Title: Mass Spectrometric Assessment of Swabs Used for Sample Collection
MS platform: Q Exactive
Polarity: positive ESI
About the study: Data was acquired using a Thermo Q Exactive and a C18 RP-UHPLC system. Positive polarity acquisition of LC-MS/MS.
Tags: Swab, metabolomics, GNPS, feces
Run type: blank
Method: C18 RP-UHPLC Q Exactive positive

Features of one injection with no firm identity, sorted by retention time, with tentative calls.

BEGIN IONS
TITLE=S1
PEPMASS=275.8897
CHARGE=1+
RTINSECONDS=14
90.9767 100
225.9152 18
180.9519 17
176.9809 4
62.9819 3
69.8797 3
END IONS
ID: Reads as inorganic or metal-containing ion.

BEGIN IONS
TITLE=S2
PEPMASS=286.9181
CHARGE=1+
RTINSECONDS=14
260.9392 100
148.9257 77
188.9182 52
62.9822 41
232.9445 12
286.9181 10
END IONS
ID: Reads as inorganic or metal-containing ion.

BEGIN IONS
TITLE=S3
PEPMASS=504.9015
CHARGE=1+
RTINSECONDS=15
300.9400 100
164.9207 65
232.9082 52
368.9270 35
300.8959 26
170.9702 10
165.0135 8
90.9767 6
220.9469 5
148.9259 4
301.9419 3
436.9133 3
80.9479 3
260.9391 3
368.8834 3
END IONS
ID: Reads as inorganic or metal-containing ion.

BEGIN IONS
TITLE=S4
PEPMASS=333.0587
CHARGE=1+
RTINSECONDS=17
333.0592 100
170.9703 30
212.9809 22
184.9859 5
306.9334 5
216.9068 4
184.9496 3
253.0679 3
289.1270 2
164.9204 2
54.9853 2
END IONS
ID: Reads as inorganic or metal-containing ion.

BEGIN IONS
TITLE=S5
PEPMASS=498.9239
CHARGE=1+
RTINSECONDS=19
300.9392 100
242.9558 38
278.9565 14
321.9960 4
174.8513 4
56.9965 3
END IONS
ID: Reads as inorganic or metal-containing ion.

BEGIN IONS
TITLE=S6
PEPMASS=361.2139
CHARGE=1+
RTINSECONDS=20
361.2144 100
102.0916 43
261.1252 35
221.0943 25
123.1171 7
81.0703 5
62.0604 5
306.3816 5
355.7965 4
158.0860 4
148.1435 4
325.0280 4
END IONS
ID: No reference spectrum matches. No confident formula. Low-mass fragments fit 123.1171 C9H15+, 102.0916 C5H12NO+, 81.0703 C6H9+, 62.0604 C2H8NO+.

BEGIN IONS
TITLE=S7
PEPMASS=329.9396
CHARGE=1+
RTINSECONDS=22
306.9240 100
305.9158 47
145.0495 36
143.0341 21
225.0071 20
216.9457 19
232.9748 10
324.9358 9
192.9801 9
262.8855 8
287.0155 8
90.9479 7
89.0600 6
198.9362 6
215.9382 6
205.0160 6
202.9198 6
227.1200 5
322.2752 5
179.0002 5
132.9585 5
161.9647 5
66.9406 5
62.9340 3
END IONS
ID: Reads as inorganic or metal-containing ion.

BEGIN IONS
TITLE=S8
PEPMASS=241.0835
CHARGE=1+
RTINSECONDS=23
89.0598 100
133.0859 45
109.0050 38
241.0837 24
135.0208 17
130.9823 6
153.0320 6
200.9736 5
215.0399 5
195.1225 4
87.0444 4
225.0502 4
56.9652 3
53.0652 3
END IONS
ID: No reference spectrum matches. Candidate ion formulas, none certain: C8H18O6P+, score 0.79. Top candidate: [M+H]+ of C8H17O6P. Under C8H18O6P+: peaks explained: 153.0320 C4H10O4P+, 135.0208 C4H8O3P+, 109.0050 C2H6O3P+, 89.0598 C4H9O2+.

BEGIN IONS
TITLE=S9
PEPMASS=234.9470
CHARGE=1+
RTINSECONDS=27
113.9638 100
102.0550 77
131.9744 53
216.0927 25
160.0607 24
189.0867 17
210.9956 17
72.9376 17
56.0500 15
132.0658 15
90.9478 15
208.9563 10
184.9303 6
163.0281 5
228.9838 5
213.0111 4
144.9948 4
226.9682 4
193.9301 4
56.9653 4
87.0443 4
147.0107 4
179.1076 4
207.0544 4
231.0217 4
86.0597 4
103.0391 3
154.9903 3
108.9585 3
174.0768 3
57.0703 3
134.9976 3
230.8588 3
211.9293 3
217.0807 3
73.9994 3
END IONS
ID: Probably not a sample metabolite as such: iron adduct ion, FeC4H7N2O4S+.

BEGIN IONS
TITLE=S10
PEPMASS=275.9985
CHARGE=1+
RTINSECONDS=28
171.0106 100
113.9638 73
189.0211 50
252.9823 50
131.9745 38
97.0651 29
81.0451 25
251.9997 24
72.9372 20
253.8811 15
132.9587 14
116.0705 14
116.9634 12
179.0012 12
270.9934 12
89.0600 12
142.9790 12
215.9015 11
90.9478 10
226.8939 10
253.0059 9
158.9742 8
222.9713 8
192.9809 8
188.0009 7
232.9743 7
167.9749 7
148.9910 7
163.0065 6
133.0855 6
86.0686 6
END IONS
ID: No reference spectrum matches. Candidate ion formulas, none certain: C9H10NO5S2+, score 0.26.

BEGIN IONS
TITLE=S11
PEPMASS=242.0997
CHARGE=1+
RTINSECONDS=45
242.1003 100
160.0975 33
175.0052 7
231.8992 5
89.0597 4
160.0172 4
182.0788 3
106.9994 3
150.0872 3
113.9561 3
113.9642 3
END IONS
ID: Tentative composition C9H17NNaO5+. A better scan would help confirm this.
Peak assignments: 89.0597 = C4H9O2+; 160.0975 = C7H14NO3+; 182.0788 = C7H13NNaO3+; 242.1003 = precursor

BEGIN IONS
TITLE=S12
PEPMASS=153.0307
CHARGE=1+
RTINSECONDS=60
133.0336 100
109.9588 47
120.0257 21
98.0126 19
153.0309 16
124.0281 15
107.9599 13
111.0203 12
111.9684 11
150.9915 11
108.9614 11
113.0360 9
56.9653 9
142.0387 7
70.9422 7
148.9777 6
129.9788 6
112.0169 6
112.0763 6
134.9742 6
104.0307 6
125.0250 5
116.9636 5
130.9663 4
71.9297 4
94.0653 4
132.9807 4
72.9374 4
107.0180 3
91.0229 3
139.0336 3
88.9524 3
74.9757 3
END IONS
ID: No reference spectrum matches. No confident formula. Precursor loses C2H2O to 111.0203.

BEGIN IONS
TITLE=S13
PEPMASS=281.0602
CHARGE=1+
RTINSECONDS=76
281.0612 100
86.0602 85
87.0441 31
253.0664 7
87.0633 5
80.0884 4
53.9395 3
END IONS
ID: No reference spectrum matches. No confident formula. Low-mass fragments fit 87.0441 C4H7O2+, 86.0602 C4H8NO+.

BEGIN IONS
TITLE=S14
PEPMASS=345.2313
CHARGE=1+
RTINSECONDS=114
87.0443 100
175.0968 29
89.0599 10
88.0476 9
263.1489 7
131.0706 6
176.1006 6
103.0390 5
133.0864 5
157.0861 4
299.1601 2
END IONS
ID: [M+NH4]+ of C14H30O8; best candidate, uncertain: heptaethylene glycol, OCCOCCOCCOCCOCCOCCOCCO. The selected precursor is its M+1 isotope peak.

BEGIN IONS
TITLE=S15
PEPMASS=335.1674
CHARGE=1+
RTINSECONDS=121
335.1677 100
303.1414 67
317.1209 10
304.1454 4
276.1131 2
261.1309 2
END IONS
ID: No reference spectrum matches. Candidate ion formulas, none certain: C19H27O3S+, score 0.35. Precursor loses CH4O to 303.1414.

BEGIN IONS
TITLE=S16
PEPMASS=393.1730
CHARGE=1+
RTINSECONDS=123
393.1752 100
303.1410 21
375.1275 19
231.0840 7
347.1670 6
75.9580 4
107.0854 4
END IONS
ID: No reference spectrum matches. No confident formula. Precursor loses CH2O2 to 347.1670. Low-mass fragments fit 107.0854 C8H11+.
